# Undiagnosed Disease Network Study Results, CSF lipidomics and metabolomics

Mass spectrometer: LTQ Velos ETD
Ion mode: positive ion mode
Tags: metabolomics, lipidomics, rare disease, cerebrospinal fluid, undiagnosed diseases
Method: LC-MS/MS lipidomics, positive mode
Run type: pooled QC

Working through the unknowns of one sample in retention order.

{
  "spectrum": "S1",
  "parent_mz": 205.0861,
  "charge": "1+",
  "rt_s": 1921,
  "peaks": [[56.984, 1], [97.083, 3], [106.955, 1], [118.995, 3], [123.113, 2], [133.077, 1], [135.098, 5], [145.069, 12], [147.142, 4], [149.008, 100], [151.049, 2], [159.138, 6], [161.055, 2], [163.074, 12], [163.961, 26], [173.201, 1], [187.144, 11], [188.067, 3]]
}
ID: Best ion formula, uncertain: C12H13O3+. This scan alone may not settle the call. Some main peaks are unassigned, so the spectrum may be mixed.

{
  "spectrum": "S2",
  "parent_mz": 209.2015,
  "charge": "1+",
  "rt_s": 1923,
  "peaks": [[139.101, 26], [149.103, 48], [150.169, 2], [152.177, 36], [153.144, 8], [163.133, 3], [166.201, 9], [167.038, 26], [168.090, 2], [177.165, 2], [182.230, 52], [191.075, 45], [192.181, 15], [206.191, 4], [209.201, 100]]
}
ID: Best ion formula, uncertain: C13H25N2+. This scan alone may not settle the call.

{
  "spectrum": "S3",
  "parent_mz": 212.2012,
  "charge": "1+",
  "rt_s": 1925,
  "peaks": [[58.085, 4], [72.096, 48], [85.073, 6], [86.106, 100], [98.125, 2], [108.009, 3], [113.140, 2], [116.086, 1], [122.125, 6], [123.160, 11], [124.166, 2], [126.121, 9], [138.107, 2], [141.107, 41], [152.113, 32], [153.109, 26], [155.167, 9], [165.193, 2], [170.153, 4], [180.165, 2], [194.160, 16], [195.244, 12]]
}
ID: Best ion formula, uncertain: C13H26NO+. This scan alone may not settle the call. Some main peaks are unassigned, so the spectrum may be mixed.

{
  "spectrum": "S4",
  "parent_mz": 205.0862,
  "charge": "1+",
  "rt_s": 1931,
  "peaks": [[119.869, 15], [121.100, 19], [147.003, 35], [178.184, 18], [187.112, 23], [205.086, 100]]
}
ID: Best ion formula, uncertain: C12H13O3+. This scan alone may not settle the call.

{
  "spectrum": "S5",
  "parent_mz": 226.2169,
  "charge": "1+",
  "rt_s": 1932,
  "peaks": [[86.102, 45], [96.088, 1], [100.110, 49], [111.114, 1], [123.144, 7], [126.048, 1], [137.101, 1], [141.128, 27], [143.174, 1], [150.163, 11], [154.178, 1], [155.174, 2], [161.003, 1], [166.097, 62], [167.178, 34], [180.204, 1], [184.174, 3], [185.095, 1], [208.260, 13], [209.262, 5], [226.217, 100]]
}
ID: Best ion formula, uncertain: C14H28NO+. This scan alone may not settle the call.

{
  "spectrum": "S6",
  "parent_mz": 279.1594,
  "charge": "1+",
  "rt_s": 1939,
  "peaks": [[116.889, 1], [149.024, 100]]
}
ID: Likely formula C16H22O4 ([M+H]+, ion C16H23O4+). Likely class: Benzene and substituted derivatives. This scan alone may not settle the call.
Ranked candidates for C16H22O4 [M+H]+: Dibutyl phthalate, CCCCOC(=O)c1ccccc1C(=O)OCCCC (0.30) | Octyl hydrogen phthalate, CCCCCCCCOC(=O)c1ccccc1C(=O)O (0.06) | Diisobutyl phthalate, CC(C)COC(=O)c1ccccc1C(=O)OCC(C)C (0.05) | other (0.59)

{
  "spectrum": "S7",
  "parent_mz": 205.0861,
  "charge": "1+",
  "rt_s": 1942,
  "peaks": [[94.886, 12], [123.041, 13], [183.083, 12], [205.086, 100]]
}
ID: Best ion formula, uncertain: C12H13O3+. This scan alone may not settle the call.

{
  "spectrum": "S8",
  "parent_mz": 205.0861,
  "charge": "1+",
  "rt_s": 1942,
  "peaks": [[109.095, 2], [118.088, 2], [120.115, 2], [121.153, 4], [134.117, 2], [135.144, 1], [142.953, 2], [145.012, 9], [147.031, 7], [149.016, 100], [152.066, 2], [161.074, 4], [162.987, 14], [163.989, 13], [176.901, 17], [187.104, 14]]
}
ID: Best ion formula, uncertain: C12H13O3+. This scan alone may not settle the call. Some main peaks are unassigned, so the spectrum may be mixed.

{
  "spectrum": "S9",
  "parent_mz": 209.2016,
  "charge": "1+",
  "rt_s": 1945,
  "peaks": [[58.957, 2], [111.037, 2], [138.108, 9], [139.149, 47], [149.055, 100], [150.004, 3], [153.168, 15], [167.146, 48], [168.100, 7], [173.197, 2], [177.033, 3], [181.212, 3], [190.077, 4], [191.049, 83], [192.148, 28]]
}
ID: Best ion formula, uncertain: C13H25N2+. This scan alone may not settle the call.

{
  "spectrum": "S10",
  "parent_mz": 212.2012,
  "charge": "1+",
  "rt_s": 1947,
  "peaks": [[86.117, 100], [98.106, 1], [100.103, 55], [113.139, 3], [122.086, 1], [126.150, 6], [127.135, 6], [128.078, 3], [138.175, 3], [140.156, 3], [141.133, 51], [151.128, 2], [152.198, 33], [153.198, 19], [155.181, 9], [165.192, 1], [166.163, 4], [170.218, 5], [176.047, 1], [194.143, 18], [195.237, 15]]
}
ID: Best ion formula, uncertain: C13H26NO+. This scan alone may not settle the call. Some main peaks are unassigned, so the spectrum may be mixed.

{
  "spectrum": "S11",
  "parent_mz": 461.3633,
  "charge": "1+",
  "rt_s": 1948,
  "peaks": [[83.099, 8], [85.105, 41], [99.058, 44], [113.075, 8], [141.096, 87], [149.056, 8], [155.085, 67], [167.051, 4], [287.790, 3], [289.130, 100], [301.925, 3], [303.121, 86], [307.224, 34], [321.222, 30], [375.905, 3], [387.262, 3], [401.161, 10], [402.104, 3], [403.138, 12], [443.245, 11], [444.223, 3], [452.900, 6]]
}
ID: Best ion formula, uncertain: C29H49O4+. This scan alone may not settle the call. Some main peaks are unassigned, so the spectrum may be mixed.

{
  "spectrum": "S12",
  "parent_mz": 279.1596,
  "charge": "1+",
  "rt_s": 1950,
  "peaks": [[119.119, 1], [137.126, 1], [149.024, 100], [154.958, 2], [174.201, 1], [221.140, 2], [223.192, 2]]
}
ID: Likely formula C16H22O4 ([M+H]+, ion C16H23O4+). Likely class: Benzene and substituted derivatives.
Ranked candidates for C16H22O4 [M+H]+: Diisobutyl phthalate, CC(C)COC(=O)c1ccccc1C(=O)OCC(C)C (0.30) | Dibutyl phthalate, CCCCOC(=O)c1ccccc1C(=O)OCCCC (0.08) | Octyl hydrogen phthalate, CCCCCCCCOC(=O)c1ccccc1C(=O)O (0.06) | other (0.56)

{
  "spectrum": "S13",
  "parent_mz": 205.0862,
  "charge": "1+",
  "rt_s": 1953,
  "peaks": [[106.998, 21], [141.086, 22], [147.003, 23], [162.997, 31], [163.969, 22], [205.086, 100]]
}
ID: Best ion formula, uncertain: C12H13O3+.

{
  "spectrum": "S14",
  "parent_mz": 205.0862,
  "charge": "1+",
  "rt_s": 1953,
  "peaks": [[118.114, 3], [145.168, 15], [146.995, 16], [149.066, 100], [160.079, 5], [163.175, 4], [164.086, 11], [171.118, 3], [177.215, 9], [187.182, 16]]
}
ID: Best ion formula, uncertain: C12H13O3+. This scan alone may not settle the call. Some main peaks are unassigned, so the spectrum may be mixed.

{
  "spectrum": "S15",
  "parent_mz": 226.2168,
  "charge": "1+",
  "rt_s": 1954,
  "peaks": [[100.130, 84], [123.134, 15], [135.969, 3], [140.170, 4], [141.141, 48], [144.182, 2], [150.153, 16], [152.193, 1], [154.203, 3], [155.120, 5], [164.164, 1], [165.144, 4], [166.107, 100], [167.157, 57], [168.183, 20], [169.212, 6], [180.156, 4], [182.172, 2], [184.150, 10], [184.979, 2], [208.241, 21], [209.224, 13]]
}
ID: Best ion formula, uncertain: C14H28NO+. This scan alone may not settle the call. Some main peaks are unassigned, so the spectrum may be mixed.

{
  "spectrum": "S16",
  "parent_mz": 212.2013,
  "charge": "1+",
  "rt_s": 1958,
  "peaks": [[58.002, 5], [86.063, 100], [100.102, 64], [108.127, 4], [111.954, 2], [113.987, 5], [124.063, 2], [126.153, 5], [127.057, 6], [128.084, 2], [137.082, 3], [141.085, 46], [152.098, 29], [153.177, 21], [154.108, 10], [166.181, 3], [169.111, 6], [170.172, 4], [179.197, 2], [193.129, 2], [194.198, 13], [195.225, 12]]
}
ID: Best ion formula, uncertain: C13H26NO+. Some main peaks are unassigned, so the spectrum may be mixed.

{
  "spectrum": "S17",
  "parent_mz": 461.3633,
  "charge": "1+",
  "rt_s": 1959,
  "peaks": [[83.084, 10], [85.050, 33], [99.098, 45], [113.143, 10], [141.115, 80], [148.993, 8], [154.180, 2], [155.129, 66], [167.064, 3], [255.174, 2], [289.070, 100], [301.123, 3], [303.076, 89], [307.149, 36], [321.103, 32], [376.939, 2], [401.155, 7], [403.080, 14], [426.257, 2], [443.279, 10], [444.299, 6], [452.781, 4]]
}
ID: Best ion formula, uncertain: C29H49O4+. This scan alone may not settle the call. Some main peaks are unassigned, so the spectrum may be mixed.

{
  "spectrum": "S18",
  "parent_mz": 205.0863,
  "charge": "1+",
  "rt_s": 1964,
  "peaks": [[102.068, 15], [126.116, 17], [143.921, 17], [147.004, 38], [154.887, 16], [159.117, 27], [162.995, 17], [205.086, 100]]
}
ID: Best ion formula, uncertain: C12H13O3+. This scan alone may not settle the call.

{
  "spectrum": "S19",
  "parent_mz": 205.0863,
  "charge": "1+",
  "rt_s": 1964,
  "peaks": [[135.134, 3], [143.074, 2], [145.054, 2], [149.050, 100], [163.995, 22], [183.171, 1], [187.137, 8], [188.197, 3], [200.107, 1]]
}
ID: Best ion formula, uncertain: C12H13O3+. This scan alone may not settle the call. Some main peaks are unassigned, so the spectrum may be mixed.

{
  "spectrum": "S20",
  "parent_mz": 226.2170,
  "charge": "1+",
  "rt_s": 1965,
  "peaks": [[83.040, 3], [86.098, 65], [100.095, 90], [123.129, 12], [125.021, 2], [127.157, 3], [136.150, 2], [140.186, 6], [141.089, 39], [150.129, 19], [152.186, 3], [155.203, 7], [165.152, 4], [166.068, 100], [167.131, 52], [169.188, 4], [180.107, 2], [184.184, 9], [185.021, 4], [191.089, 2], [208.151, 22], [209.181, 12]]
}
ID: Best ion formula, uncertain: C14H28NO+. This scan alone may not settle the call.

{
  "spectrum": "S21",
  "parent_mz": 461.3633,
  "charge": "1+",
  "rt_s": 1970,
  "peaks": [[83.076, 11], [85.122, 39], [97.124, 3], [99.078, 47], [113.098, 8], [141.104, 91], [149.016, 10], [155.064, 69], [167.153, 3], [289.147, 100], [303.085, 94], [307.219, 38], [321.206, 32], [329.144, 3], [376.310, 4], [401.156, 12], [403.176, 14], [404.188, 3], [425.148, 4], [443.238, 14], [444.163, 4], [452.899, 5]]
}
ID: Best ion formula, uncertain: C29H49O4+. This scan alone may not settle the call. Some main peaks are unassigned, so the spectrum may be mixed.

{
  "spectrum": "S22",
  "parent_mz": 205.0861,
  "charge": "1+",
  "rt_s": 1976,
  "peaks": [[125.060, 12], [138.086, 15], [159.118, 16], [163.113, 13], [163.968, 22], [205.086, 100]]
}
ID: Best ion formula, uncertain: C12H13O3+. This scan alone may not settle the call.
